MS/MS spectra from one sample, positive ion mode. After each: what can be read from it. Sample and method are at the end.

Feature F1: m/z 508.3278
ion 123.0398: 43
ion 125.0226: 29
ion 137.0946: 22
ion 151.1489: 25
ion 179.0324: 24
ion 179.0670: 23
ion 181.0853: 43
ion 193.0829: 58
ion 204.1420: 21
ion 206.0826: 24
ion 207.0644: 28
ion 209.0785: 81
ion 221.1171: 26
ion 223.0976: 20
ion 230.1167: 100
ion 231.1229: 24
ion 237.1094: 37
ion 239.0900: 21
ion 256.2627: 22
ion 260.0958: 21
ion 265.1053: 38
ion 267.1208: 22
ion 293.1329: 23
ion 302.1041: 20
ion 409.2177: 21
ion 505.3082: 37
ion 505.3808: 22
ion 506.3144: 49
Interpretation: Best ion formula, uncertain: C28H46NO7+. Eluted at 6.3 min.

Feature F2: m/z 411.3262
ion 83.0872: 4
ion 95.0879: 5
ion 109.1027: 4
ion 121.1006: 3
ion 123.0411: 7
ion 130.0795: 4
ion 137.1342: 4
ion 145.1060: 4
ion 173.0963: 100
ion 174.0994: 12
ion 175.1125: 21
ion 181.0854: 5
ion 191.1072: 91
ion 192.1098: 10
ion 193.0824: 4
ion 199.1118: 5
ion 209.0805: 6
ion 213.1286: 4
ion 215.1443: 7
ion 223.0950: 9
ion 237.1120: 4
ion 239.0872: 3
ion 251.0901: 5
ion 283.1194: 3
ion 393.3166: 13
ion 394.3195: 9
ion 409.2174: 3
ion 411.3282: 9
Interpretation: Ion C28H43O2+, likely [M+H]+ of C28H42O2; structure open. Eluted at 6.4 min.
Candidates, with the chance of each: C=C(CCC(C)C1CCC2C3=C(CCC21C)C1(C)CCC(O)CC1=CC3=O)C(C)C as [M+H]+ (in silico), p=0.13; Ergosterol peroxide, CC(C)C(C)C=CC(C)C1CCC2C1(C)CCC1C23C=CC2(CC(O)CCC12C)OO3 as [M+H-H2O]+, p=0.07; none of these, p=0.80
Peaks: m/z 173.0963 C12H13O+; m/z 175.1125 C12H15O+; m/z 191.1072 C12H15O2+; m/z 199.1118 C14H15O+; m/z 393.3166 C28H41O+ loss of H2O; m/z 411.3282 C28H43O2+ precursor

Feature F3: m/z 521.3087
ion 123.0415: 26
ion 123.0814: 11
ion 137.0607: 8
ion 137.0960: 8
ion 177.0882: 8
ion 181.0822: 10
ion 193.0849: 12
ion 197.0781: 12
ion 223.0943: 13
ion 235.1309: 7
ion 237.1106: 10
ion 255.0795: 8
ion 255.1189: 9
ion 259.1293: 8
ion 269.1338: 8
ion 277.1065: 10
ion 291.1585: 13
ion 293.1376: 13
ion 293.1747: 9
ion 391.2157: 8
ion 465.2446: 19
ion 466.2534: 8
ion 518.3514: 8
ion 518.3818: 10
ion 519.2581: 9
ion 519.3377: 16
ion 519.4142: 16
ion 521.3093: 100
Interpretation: Ion C27H46NaO8+, likely [M+Na]+ of C27H46O8; structure open. This scan alone may not settle the call. Eluted at 6.4 min.
Peaks: m/z 123.0814 C8H11O+; m/z 137.0960 C9H13O+; m/z 177.0882 C9H14NaO2+; m/z 181.0822 C8H14NaO3+; m/z 193.0849 C11H13O3+; m/z 197.0781 C8H14NaO4+; m/z 255.1189 C11H20NaO5+; m/z 259.1293 C14H20NaO3+; m/z 277.1065 C15H17O5+; m/z 291.1585 C17H23O4+; m/z 293.1747 C17H25O4+; m/z 465.2446 C23H38NaO8+ loss of C4H8; m/z 521.3093 C27H46NaO8+ precursor

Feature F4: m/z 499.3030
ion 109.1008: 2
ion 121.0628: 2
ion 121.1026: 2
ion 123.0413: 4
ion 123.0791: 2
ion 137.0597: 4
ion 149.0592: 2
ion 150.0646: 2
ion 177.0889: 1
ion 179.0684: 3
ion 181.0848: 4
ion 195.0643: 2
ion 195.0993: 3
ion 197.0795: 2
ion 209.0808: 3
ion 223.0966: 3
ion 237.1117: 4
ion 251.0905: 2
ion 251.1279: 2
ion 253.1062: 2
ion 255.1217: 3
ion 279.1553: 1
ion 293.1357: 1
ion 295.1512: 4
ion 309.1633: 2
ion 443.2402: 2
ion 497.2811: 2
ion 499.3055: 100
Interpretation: Ion C28H44NaO6+, likely [M+Na]+ of C28H44O6; structure open. Another ion of the same compound would help confirm this. Eluted at 6.4 min.
Peaks: m/z 109.1008 C8H13+; m/z 121.0628 C6H10NaO+; m/z 149.0592 C9H9O2+; m/z 177.0889 C9H14NaO2+; m/z 181.0848 C10H13O3+; m/z 195.0643 C10H11O4+; m/z 195.0993 C9H16NaO3+; m/z 223.0966 C12H15O4+; m/z 237.1117 C13H17O4+; m/z 251.1279 C14H19O4+; m/z 253.1062 C13H17O5+; m/z 279.1553 C14H24NaO4+; m/z 443.2402 C24H36NaO6+ loss of C4H8; m/z 499.3055 C28H44NaO6+ precursor

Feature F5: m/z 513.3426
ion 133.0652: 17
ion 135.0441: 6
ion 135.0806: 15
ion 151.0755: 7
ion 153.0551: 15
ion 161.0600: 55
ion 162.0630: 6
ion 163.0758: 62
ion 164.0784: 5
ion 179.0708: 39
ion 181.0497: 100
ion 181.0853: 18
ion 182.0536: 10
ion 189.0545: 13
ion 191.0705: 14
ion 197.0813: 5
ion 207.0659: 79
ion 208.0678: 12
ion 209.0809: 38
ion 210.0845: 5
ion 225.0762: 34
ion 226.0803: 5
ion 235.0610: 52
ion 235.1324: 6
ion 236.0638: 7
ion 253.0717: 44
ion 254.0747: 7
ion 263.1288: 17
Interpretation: Ion C28H49O8+, likely [M+H]+ of C28H48O8; structure open. Eluted at 6.4 min.
Peaks: m/z 133.0652 C9H9O+; m/z 135.0441 C8H7O2+; m/z 135.0806 C9H11O+; m/z 151.0755 C9H11O2+; m/z 153.0551 C8H9O3+; m/z 161.0600 C10H9O2+; m/z 163.0758 C10H11O2+; m/z 179.0708 C10H11O3+; m/z 181.0497 C9H9O4+; m/z 181.0853 C10H13O3+; m/z 189.0545 C11H9O3+; m/z 191.0705 C11H11O3+; m/z 197.0813 C10H13O4+; m/z 207.0659 C11H11O4+; m/z 225.0762 C11H13O5+; m/z 235.0610 C12H11O5+; m/z 235.1324 C14H19O3+; m/z 253.0717 C12H13O6+; m/z 263.1288 C15H19O4+

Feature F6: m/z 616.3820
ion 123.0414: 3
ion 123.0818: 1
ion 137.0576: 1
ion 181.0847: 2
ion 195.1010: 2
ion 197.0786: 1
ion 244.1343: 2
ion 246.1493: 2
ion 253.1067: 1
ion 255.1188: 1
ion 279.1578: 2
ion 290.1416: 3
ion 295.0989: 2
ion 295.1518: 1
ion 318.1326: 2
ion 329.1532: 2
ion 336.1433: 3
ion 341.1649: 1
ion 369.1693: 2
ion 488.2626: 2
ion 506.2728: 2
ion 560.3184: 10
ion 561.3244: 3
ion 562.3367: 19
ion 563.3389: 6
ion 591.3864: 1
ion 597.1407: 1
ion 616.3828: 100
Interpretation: Neutral losses: C4H8 to 560.3184. Ranked ion formulas (unconfirmed): C33H55NNaO8+ 0.09. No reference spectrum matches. Eluted at 6.4 min.

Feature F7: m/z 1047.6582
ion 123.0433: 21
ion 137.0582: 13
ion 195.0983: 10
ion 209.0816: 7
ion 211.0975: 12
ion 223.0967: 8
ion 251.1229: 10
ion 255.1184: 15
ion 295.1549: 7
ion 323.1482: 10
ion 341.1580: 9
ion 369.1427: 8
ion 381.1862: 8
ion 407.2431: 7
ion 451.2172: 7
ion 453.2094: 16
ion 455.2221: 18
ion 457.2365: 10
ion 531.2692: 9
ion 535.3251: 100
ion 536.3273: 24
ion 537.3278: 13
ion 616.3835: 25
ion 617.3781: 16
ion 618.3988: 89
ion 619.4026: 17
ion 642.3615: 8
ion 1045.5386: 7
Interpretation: Ion C56H96NaO16+, likely [2M+Na]+ of C28H48O8; structure open. Another ion of the same compound would help confirm this. Eluted at 6.4 min.
Peaks: m/z 195.0983 C9H16NaO3+; m/z 211.0975 C11H15O4+; m/z 223.0967 C12H15O4+; m/z 251.1229 C12H20NaO4+; m/z 255.1184 C11H20NaO5+; m/z 295.1549 C16H23O5+; m/z 407.2431 C23H35O6+

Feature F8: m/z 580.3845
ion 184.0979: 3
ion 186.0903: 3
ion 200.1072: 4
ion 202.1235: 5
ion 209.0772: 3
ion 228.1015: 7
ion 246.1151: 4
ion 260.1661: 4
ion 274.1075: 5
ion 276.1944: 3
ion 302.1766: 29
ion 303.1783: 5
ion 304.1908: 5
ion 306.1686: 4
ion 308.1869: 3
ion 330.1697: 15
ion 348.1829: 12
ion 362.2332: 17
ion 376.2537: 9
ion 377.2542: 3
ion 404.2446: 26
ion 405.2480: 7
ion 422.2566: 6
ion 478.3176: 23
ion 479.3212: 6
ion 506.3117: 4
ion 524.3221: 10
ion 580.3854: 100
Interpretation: Neutral losses: C4H8 to 524.3221. No confident formula. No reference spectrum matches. Eluted at 6.5 min.

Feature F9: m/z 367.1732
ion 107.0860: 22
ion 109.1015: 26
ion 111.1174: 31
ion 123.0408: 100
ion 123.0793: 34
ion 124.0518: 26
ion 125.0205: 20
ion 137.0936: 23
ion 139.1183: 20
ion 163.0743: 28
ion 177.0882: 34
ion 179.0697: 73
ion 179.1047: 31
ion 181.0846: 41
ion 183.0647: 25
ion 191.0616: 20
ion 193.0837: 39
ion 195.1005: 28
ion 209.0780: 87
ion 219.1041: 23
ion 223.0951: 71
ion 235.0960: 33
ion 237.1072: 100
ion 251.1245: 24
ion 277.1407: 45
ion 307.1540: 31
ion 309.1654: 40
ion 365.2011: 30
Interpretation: Best ion formula, uncertain: C19H27O7+. This scan alone may not settle the call. Some main peaks are unassigned, so the spectrum may be mixed. Eluted at 6.6 min.

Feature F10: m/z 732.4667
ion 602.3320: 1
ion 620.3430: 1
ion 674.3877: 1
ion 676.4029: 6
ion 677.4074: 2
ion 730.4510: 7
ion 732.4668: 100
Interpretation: Neutral losses: C4H8 to 676.4029. Ranked ion formulas (unconfirmed): C41H66NO10+ 0.18. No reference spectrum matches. Eluted at 6.6 min.

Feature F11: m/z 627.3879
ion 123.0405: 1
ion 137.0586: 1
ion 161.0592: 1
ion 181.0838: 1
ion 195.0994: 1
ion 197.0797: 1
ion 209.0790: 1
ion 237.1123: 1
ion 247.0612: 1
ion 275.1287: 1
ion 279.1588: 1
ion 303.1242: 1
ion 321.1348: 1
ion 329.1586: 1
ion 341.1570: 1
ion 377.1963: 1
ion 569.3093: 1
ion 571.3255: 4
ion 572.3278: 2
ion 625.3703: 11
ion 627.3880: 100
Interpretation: Best ion formula, uncertain: C35H56NaO8+. This scan alone may not settle the call. Eluted at 6.6 min.

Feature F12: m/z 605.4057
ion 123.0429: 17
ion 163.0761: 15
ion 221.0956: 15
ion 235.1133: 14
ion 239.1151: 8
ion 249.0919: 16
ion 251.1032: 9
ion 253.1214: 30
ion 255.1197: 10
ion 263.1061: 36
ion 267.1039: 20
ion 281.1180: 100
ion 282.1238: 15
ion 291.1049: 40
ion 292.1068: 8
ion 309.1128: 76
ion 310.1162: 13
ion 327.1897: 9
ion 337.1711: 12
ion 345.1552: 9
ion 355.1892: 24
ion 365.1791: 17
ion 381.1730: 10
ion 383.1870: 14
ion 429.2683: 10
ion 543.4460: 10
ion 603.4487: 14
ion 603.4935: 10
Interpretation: Best ion formula, uncertain: C35H57O8+. This scan alone may not settle the call. Eluted at 6.6 min.
Peaks: m/z 163.0761 C10H11O2+; m/z 221.0956 C16H13O+; m/z 249.0919 C17H13O2+; m/z 253.1214 C17H17O2+; m/z 263.1061 C18H15O2+; m/z 281.1180 C18H17O3+; m/z 291.1049 C12H19O8+; m/z 309.1128 C19H17O4+; m/z 345.1552 C16H25O8+

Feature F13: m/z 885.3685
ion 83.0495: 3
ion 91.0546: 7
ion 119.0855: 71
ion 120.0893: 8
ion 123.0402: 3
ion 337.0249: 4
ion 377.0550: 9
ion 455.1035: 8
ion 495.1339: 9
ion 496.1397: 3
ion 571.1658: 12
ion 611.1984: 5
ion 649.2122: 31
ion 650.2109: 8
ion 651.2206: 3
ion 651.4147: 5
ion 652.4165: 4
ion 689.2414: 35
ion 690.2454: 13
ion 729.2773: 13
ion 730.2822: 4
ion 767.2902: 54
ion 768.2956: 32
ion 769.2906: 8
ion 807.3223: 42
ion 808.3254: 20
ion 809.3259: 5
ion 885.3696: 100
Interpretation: Tentatively CC(C)(c1ccccc1)c1ccc(OP2(=O)OCC3(CO2)COP(=O)(Oc2ccc(C(C)(C)c4ccccc4)cc2C(C)(C)c2ccccc2)OC3)c(C(C)(C)c2ccccc2)c1 (C53H58O8P2, [M+H]+). Eluted at 6.7 min.
Candidates for C53H58O8P2 [M+H]+, with the chance of each: CC(C)(c1ccccc1)c1ccc(OP2(=O)OCC3(CO2)COP(=O)(Oc2ccc(C(C)(C)c4ccccc4)cc2C(C)(C)c2ccccc2)OC3)c(C(C)(C)c2ccccc2)c1, p=0.55; none of these, p=0.45
Peaks: m/z 83.0495 C5H7O+; m/z 91.0546 C7H7+; m/z 119.0855 C9H11+; m/z 807.3223 C47H53O8P2+ loss of C6H6; m/z 885.3696 C53H59O8P2+ precursor

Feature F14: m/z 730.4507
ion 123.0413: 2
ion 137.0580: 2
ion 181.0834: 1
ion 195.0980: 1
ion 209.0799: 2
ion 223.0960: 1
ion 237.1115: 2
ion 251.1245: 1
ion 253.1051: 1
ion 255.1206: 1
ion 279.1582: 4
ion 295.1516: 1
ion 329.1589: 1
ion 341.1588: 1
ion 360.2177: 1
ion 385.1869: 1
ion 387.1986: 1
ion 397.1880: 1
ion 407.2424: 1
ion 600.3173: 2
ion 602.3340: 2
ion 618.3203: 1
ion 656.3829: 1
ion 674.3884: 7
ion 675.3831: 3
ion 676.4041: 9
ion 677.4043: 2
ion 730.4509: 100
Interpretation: Neutral losses: C4H8 to 674.3884. Ranked ion formulas (unconfirmed): C39H65NNaO10+ 0.10. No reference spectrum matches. Eluted at 6.7 min.

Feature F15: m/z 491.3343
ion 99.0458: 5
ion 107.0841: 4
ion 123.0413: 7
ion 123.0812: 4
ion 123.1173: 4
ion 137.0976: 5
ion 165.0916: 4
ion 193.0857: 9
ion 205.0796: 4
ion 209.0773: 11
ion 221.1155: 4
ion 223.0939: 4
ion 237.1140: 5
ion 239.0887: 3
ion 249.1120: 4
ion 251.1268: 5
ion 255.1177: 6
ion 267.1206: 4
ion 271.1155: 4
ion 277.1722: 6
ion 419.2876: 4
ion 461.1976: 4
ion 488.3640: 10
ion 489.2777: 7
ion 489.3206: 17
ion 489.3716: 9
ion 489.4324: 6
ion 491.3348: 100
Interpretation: Small ions: 123.1173 C9H15+, 123.0812 C8H11O+. No confident formula. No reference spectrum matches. Eluted at 6.8 min.

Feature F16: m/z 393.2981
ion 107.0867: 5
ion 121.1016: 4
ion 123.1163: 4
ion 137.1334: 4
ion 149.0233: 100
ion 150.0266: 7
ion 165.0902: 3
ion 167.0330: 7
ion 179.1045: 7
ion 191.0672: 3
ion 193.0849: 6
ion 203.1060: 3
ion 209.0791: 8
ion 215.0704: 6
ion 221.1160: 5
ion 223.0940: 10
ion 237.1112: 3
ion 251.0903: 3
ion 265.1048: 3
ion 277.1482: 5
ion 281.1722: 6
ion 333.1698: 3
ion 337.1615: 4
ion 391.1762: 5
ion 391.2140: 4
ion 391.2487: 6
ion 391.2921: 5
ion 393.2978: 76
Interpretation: Best ion formula, uncertain: C22H42NaO4+. This scan alone may not settle the call. Eluted at 6.8 min.

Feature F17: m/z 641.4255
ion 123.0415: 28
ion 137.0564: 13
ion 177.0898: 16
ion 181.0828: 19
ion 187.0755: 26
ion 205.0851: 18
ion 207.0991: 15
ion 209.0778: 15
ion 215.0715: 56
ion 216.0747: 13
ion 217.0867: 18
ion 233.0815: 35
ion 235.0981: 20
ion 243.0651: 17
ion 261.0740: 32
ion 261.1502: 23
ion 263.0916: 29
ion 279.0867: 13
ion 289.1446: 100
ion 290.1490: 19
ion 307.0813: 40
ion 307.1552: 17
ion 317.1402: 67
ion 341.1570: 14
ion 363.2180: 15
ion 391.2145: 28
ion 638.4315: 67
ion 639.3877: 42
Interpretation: Best ion formula, uncertain: C35H61O10+. Another ion of the same compound would help confirm this. Eluted at 6.8 min.
Peaks: m/z 177.0898 C11H13O2+; m/z 187.0755 C12H11O2+; m/z 205.0851 C12H13O3+; m/z 215.0715 C13H11O3+; m/z 217.0867 C13H13O3+; m/z 233.0815 C13H13O4+; m/z 243.0651 C14H11O4+; m/z 261.0740 C14H13O5+; m/z 263.0916 C14H15O5+; m/z 279.0867 C14H15O6+; m/z 289.1446 C17H21O4+; m/z 307.0813 C15H15O7+; m/z 307.1552 C17H23O5+; m/z 317.1402 C18H21O5+; m/z 341.1570 C17H25O7+; m/z 363.2180 C21H31O5+

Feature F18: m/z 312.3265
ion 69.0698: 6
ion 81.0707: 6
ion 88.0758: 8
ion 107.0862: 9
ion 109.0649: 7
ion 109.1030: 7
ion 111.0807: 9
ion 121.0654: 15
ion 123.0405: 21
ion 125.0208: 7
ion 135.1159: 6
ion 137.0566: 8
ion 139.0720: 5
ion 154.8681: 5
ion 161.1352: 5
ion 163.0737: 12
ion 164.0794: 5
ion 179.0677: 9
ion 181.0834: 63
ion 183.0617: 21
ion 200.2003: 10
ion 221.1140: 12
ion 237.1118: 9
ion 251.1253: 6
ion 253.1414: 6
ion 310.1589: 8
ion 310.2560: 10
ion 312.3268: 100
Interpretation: Best ion formula, uncertain: C20H42NO+. This spectrum alone may not be enough to confirm it. Eluted at 6.8 min.

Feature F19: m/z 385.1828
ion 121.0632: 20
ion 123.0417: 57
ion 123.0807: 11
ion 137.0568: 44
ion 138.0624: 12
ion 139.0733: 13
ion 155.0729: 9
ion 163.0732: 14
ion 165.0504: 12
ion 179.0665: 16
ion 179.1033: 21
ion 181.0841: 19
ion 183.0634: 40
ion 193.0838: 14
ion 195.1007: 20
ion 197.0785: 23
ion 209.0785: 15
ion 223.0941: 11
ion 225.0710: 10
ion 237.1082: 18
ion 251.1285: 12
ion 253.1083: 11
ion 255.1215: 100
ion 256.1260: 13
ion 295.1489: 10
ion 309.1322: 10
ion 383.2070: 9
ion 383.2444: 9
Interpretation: Best ion formula, uncertain: C17H30NaO8+. Eluted at 6.8 min.
Peaks: m/z 123.0807 C8H11O+; m/z 139.0733 C6H12NaO2+; m/z 163.0732 C8H12NaO2+; m/z 179.0665 C8H12NaO3+; m/z 179.1033 C9H16NaO2+; m/z 193.0838 C9H14NaO3+; m/z 195.1007 C11H15O3+; m/z 197.0785 C8H14NaO4+; m/z 223.0941 C10H16NaO4+; m/z 225.0710 C9H14NaO5+; m/z 237.1082 C11H18NaO4+; m/z 251.1285 C14H19O4+; m/z 295.1489 C14H24NaO5+ loss of C3H6O3

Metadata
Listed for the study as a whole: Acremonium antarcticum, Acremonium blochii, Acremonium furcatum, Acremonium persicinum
Acquired on: impact HD
Study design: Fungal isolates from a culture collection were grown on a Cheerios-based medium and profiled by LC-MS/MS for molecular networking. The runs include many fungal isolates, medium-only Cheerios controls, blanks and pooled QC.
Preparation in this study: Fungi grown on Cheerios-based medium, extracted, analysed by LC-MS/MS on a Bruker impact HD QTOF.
Run details: medium: Cheerios-based medium; method: LC-MS/MS, Bruker impact HD
Title: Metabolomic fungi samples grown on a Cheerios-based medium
Keywords: Metabolomic, fungi, Microbes, Cheerios
